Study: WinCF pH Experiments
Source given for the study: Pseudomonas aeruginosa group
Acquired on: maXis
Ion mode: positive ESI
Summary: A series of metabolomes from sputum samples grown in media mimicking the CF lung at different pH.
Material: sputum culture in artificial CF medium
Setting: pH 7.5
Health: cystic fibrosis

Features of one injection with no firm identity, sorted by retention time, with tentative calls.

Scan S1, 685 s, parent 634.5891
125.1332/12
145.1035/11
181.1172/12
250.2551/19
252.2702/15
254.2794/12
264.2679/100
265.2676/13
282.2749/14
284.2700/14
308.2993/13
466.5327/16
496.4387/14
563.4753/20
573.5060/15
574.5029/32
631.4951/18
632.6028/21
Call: Low-mass fragments fit 125.1332 C9H17+.

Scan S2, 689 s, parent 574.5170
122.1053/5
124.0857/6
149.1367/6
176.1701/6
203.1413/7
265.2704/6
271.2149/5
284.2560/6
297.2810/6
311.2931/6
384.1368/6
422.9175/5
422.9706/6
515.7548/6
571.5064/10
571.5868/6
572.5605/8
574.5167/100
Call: Composition C35H69NNaO3+; not identified further. Another ion of the same compound would help confirm this.

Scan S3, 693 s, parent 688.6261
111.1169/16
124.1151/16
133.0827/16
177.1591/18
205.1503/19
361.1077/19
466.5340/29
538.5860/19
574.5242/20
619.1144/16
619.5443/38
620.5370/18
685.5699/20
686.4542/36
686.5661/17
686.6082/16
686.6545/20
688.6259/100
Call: Ion formula probably C42H83NNaO4+. Another ion of the same compound would help confirm this.

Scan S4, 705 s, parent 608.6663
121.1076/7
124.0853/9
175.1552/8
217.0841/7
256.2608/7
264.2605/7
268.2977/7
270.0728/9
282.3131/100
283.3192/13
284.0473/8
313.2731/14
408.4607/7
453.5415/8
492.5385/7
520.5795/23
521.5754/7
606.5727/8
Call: Ion formula probably C41H86NO+. This scan alone may not settle the call.

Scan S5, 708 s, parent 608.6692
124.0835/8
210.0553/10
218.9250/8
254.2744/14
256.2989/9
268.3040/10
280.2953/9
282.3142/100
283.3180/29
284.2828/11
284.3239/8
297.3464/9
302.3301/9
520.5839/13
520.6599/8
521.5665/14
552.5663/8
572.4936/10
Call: Ion formula probably C41H86NO+. Estimated probability 0.79.
Assigned peaks: 521.5665 = C36H73O+ (C5H13N lost) | 520.5839 = C36H74N+ (C5H12O lost) | 282.3142 = C19H40N+ | 256.2989 = C17H38N+

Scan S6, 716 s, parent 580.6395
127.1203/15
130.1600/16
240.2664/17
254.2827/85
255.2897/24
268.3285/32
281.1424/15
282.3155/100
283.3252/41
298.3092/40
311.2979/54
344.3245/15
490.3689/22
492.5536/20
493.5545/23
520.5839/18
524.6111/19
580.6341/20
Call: Ion formula probably C39H82NO+.

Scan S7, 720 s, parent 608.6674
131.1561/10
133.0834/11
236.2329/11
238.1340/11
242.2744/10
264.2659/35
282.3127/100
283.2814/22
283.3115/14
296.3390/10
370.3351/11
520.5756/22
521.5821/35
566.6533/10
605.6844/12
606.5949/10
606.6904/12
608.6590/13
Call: Ion formula probably C41H86NO+. This scan alone may not settle the call. Some main peaks are unassigned, so the spectrum may be mixed.

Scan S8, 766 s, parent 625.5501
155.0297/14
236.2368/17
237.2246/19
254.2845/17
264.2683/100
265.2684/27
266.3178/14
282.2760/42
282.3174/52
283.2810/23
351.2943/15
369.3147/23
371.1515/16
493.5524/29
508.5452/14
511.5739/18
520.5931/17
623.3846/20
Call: Ion formula probably C37H73N2O5+. Some main peaks are unassigned, so the spectrum may be mixed.

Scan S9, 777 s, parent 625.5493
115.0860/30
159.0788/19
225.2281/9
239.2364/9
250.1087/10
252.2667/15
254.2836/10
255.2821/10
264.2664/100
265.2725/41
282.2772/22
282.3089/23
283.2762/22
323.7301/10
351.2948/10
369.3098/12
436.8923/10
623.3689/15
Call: Low-mass fragments fit 115.0860 C5H11N2O+.

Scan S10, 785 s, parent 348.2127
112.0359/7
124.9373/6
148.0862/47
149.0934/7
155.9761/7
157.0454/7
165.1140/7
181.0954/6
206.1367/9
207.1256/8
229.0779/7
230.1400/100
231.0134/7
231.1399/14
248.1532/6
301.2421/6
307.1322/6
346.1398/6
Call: Low-mass fragments fit 148.0862 C8H10N3+.
